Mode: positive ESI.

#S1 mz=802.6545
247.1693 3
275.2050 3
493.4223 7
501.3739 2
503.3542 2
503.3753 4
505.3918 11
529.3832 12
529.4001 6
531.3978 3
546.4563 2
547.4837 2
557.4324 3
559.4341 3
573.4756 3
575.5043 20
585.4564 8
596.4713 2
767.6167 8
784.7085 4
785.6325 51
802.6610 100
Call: Best ion formula, uncertain: C49H88NO7+. Another ion of the same compound would help confirm this. Confidence 0.74. RT = 9.0 min.
Peak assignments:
247.1693 C16H23O2+
493.4223 C31H57O4+
503.3753 C31H51O5+
505.3918 C31H53O5+
559.4341 C35H59O5+
575.5043 C37H67O4+
767.6167 C49H83O6+ (H2O + NH3 lost)
785.6325 C49H85O7+ (NH3 lost)
802.6610 precursor

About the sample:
Organism: Homo sapiens
Material: white adipose tissue
Method: positive ion mode
Treatment: vehicle control (untreated)
Dataset: Metabolomics Workbench ST000675 - GNPS - Effects of rosiglitazone treatment on lipid composition
MassIVE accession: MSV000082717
